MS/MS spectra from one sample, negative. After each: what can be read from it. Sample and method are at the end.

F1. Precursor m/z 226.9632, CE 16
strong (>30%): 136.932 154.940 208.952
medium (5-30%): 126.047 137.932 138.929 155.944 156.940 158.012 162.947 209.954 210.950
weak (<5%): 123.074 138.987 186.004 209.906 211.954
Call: Reads as inorganic or metal-containing ion. Retention 9.0 min.

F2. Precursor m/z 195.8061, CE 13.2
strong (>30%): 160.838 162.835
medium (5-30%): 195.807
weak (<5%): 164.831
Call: Reads as inorganic or metal-containing ion. Retention 8.6 min.

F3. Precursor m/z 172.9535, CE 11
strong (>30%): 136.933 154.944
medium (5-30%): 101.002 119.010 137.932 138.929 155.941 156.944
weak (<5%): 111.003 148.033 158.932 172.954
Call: Reads as inorganic or metal-containing ion. Retention 10.0 min.

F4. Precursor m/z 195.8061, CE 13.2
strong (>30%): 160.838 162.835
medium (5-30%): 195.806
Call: Reads as inorganic or metal-containing ion. Retention 9.0 min.

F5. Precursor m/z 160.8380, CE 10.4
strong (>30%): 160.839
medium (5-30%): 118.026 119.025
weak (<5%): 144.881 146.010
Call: Reads as inorganic or metal-containing ion. This scan alone may not settle the call. Retention 9.0 min.

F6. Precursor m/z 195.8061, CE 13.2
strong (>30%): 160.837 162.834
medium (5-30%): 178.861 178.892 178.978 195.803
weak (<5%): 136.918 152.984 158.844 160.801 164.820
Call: Reads as inorganic or metal-containing ion. Retention 9.7 min.

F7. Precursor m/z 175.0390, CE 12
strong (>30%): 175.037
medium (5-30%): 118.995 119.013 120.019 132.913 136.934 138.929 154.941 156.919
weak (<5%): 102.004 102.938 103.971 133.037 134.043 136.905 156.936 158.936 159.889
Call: Ion formula probably C10H7O3-. Retention 9.2 min.

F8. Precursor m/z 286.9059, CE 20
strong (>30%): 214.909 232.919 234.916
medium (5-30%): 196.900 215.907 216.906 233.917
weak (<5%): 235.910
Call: Reads as inorganic or metal-containing ion. Retention 10.0 min.

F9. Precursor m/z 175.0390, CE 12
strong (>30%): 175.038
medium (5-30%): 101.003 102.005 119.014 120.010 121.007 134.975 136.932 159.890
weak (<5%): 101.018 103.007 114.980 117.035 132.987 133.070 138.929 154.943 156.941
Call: Ion formula probably C10H7O3-. Retention 8.8 min.

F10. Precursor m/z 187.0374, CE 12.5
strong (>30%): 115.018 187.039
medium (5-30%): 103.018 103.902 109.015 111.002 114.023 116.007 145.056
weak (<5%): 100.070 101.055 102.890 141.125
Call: Candidate ion formulas, none certain: C5H8N4O2P- 0.11. Retention 9.2 min.

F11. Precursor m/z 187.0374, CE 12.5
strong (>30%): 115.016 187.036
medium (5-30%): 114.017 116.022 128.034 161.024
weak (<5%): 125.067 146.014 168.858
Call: Candidate ion formulas, none certain: C4H12O6P- 0.16. Retention 8.7 min.

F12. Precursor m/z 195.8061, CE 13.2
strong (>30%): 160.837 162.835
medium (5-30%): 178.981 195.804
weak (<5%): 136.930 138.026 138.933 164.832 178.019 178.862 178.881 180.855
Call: Reads as inorganic or metal-containing ion. Retention 10.1 min.

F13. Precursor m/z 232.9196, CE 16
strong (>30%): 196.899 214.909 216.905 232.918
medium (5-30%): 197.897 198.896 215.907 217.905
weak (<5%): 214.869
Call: Reads as inorganic or metal-containing ion. Retention 9.7 min.

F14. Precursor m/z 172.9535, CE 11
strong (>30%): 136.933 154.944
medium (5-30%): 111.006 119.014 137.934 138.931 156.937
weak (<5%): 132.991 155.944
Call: Reads as inorganic or metal-containing ion. Retention 9.8 min.

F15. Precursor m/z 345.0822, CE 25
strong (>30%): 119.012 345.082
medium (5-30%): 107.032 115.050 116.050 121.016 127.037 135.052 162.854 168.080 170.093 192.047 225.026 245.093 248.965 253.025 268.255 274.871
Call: Fragments with one fitting formula: 116.050 C8H6N-, 115.050 C4H7N2O2-. Retention 9.4 min.

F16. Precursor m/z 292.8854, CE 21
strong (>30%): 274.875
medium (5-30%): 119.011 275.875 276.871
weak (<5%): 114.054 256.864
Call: Reads as inorganic or metal-containing ion. Retention 9.8 min.

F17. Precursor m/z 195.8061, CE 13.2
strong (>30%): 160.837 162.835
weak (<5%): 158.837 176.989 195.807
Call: Reads as inorganic or metal-containing ion. Retention 9.2 min.

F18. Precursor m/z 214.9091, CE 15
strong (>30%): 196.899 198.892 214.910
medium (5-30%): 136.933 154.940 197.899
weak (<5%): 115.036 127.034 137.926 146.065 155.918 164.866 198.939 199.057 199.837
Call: Reads as inorganic or metal-containing ion. Retention 10.0 min.

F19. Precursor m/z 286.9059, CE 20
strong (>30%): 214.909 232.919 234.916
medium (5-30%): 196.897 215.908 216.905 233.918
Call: Reads as inorganic or metal-containing ion. Retention 9.8 min.

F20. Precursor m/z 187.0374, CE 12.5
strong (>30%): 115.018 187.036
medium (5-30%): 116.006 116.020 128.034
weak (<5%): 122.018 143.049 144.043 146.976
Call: Candidate ion formulas, none certain: C5H8N4O2P- 0.14. Retention 9.1 min.

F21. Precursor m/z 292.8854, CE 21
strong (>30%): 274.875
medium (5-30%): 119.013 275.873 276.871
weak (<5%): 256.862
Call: Reads as inorganic or metal-containing ion. Retention 10.0 min.

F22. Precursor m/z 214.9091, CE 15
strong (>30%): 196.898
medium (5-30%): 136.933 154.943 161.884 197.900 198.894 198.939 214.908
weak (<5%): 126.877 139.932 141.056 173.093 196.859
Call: Reads as inorganic or metal-containing ion. Retention 9.8 min.

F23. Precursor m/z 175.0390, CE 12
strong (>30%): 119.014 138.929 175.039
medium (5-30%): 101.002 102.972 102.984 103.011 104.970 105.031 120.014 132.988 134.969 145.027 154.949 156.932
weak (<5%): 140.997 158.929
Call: Ion formula probably C10H7O3-. Some main peaks are unassigned, so the spectrum may be mixed. Retention 9.4 min.

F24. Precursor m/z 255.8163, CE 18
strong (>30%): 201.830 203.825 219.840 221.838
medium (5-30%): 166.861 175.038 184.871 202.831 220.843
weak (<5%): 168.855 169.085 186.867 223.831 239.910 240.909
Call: Reads as inorganic or metal-containing ion. Retention 8.6 min.

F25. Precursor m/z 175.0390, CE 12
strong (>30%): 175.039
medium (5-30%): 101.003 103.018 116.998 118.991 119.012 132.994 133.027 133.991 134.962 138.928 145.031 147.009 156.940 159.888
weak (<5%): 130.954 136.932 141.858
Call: Ion formula probably C10H7O3-. Retention 8.6 min.

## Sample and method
Species: Homo sapiens
Mass spectrometer: Agilent 6550 QTOF
Study design: Case-control metabolomics of follicular fluid from women undergoing IVF, comparing women with unexplained infertility to controls whose male partners had abnormal semen parameters. Samples were analysed by HILIC and reversed-phase LC-MS/MS in positive and negative modes.
Material: follicular fluid
Method: HILIC negative mode
Sample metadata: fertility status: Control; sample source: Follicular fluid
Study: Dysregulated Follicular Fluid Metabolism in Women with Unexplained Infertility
